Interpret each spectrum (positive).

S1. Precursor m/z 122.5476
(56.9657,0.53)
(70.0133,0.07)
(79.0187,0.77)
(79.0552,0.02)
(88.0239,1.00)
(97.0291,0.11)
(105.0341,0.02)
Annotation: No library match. No formula scored well. Eluted at 14.1 min.

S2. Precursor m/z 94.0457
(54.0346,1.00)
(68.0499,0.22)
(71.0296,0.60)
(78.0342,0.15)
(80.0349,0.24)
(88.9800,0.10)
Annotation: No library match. No formula scored well. Eluted at 14.2 min.

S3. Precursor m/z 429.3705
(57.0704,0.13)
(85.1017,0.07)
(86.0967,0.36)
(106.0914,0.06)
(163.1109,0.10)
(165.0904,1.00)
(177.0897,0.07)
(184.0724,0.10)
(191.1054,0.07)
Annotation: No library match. Tentative formulas, best first: C24H49N2O4+, score 0.09. Low-mass fragments fit 86.0967 C5H12N+, 85.1017 C6H13+, 57.0704 C4H9+. Eluted at 14.2 min.

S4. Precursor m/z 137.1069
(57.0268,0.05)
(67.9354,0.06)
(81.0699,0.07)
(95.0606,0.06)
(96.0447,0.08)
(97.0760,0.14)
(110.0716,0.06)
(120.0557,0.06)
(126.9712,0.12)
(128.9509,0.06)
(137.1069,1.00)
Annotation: Ion C8H13N2+, likely [M+H]+ of C8H12N2; structure open. Eluted at 14.3 min.

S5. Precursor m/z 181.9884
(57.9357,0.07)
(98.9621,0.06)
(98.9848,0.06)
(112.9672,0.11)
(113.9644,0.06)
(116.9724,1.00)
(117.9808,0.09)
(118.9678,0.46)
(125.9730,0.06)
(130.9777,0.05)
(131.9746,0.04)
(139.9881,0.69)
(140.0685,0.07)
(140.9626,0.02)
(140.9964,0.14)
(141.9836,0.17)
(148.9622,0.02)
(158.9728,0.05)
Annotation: Reads as inorganic or metal-containing ion. Eluted at 14.3 min.

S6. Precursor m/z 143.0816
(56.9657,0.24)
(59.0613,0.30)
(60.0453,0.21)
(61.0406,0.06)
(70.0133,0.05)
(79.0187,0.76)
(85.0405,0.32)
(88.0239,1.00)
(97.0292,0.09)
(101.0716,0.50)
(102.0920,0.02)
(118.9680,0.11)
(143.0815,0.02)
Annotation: Ion C6H11N2O2+, likely [M+H]+ of C6H10N2O2; structure open. Eluted at 14.4 min.
Assigned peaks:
- 59.0613 = C2H7N2+ (C4H4O2 lost)
- 60.0453 = C2H6NO+ (C4H5NO lost)
- 79.0187 = C5H3O+ (CH8N2O lost)
- 85.0405 = C3H5N2O+ (C3H6O lost)
- 97.0292 = C5H5O2+ (CH6N2 lost)
- 101.0716 = C4H9N2O+ (C2H2O lost)
- 143.0815 = precursor
Structure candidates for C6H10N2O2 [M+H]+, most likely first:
- N-(1-acetamidoethenyl)acetamide, C=C(NC(C)=O)NC(C)=O 0.15
- not listed 0.85

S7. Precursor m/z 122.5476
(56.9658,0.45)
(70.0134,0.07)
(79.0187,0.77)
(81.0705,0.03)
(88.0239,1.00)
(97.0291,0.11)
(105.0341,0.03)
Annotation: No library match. No formula scored well. Eluted at 14.4 min.

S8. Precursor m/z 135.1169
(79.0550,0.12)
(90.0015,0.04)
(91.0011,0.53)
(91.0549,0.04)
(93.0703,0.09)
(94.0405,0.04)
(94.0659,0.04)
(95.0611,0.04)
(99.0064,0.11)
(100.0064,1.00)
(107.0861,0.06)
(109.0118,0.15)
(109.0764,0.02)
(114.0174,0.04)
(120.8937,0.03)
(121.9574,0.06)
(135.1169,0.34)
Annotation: Best ion formula, uncertain: C10H15+. Some main peaks are unassigned, so the spectrum may be mixed. Eluted at 14.6 min.

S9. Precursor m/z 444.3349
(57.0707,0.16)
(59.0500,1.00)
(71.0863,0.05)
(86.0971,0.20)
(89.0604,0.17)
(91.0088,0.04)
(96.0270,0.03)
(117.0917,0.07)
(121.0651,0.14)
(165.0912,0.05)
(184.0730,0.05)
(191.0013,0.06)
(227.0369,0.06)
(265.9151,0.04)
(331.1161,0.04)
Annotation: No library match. No formula scored well. Low-mass fragments fit 117.0917 C6H13O2+, 89.0604 C4H9O2+, 86.0971 C5H12N+, 71.0863 C5H11+, 59.0500 C3H7O+, 57.0707 C4H9+. Possible markers: 89.0604 (polyethylene glycol unit). Eluted at 14.6 min.

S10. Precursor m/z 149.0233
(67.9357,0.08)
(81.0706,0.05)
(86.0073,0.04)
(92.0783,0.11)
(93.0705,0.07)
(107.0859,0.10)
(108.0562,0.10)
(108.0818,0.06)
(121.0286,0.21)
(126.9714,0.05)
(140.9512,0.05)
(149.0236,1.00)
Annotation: Best ion formula, uncertain: C8H5O3+. Eluted at 14.6 min.

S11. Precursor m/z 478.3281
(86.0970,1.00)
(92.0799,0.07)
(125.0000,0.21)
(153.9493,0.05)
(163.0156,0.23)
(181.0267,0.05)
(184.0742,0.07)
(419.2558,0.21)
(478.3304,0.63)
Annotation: Likely the lipid LPC 16:0 (C24H50NO7P, [M+H-H2O]+). Eluted at 14.7 min.
Assigned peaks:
- 86.0970 = C5H12N+
- 125.0000 = C2H6O4P+
- 163.0156 = C5H8O4P+
- 181.0267 = C5H10O5P+
- 184.0742 = C5H15NO4P+
- 419.2558 = C21H40O6P+ (C3H9N lost)
- 478.3304 = precursor

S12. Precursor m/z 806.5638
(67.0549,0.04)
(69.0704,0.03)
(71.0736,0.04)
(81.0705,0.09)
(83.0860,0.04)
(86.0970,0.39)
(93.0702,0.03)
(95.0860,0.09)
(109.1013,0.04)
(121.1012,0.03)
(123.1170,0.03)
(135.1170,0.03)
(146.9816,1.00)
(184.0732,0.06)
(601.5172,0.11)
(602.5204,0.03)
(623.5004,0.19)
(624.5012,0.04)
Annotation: Ion C44H82NNaO8P+, likely [M+Na]+ of C44H82NO8P; structure open. Class: Glycerophospholipids. Eluted at 14.8 min.
Assigned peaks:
- 67.0549 = C5H7+
- 81.0705 = C6H9+
- 83.0860 = C6H11+
- 86.0970 = C5H12N+
- 95.0860 = C7H11+
- 109.1013 = C8H13+
- 146.9816 = C2H5NaO4P+

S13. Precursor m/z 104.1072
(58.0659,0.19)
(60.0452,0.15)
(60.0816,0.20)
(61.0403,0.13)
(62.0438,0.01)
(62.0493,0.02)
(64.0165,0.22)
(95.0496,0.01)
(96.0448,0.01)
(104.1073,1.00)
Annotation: Ion formula C5H14NO+; adduct and structure open. Class: Organonitrogen compounds. Possibly formed in the source. Eluted at 14.8 min.
Assigned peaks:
- 58.0659 = C3H8N+ (C2H6O lost)
- 60.0452 = C2H6NO+ (C3H8 lost)
- 60.0816 = C3H10N+ (C2H4O lost)
- 104.1073 = precursor

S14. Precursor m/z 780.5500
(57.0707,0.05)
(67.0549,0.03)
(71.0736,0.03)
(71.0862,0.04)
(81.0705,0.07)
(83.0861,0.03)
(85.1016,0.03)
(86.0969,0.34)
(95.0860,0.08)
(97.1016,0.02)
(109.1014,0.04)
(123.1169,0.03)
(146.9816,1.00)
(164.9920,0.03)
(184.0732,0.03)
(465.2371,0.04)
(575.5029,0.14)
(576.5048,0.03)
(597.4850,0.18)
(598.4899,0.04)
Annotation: Ion C42H80NNaO8P+, likely [M+Na]+ of C42H80NO8P; structure open. Class: Glycerophospholipids. Eluted at 14.9 min.
Assigned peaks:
- 57.0707 = C4H9+
- 71.0862 = C5H11+
- 81.0705 = C6H9+
- 86.0969 = C5H12N+
- 95.0860 = C7H11+
- 109.1014 = C8H13+
- 146.9816 = C2H5NaO4P+
- 465.2371 = C23H39NaO6P+

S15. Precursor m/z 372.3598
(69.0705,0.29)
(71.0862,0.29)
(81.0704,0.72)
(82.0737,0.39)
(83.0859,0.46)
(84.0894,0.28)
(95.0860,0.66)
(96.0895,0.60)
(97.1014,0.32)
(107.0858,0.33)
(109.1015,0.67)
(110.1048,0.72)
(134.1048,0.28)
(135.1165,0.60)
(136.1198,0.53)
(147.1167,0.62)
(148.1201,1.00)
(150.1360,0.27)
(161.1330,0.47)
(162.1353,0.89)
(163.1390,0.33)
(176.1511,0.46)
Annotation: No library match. No formula scored well. Low-mass fragments fit 161.1330 C12H17+, 147.1167 C11H15+, 135.1165 C10H15+, 109.1015 C8H13+, 107.0858 C8H11+, 97.1014 C7H13+, 95.0860 C7H11+, 83.0859 C6H11+, 81.0704 C6H9+, 71.0862 C5H11+, 69.0705 C5H9+. Eluted at 15.0 min.

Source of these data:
Organism or sample type: Equus caballus
Study design: Plasma from Arabian horses with equine metabolic syndrome (obesity, hyperinsulinemia) and matched controls was profiled by untargeted LC-MS to find metabolic markers. Groups are control, EMS and EMS treated.
Material: blood plasma
Method: dd-MS2 acquisition
Title: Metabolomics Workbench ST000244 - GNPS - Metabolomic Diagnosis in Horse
